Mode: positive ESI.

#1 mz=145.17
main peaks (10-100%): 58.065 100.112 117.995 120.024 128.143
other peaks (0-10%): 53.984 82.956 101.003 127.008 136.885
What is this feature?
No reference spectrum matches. No confident formula. RT = 17.5 min

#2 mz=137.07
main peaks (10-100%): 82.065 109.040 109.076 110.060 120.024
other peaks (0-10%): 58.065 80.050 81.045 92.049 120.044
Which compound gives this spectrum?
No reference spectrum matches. No confident formula. RT = 17.0 min

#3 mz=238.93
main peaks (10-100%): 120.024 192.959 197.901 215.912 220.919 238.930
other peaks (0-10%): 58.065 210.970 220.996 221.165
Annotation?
Likely inorganic or metal-containing ion. Estimated probability 0.80. RT = 17.1 min

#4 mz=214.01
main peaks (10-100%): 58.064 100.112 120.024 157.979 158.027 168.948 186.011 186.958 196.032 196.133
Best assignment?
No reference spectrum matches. No confident formula. RT = 17.3 min

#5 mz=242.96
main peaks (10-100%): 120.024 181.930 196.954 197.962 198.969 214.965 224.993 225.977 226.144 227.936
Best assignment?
Reads as iron adduct ion (FeC7H7O6+). Estimated probability 0.52. RT = 17.3 min

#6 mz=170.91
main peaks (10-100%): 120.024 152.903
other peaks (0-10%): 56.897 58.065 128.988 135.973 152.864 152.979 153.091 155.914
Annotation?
Likely inorganic or metal-containing ion. This scan alone may not settle the call. Estimated probability 0.78. RT = 16.8 min

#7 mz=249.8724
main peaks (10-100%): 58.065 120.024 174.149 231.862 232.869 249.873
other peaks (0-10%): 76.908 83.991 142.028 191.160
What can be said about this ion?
Likely inorganic or metal-containing ion. This scan alone may not settle the call. Estimated probability 0.78. RT = 17.5 min

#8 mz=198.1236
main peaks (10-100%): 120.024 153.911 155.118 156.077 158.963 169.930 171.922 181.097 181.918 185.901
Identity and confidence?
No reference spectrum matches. No confident formula. RT = 17.1 min

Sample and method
Source given for the study: environmental samples
Acquired on: LTQ Orbitrap Velos Pro
Setting: Laurel stream
Microcosm type: biotic
Time: day 28
Health: hydraulic fracturing impacted
Treatment: DBNPA biocide
Material: stream water
Title: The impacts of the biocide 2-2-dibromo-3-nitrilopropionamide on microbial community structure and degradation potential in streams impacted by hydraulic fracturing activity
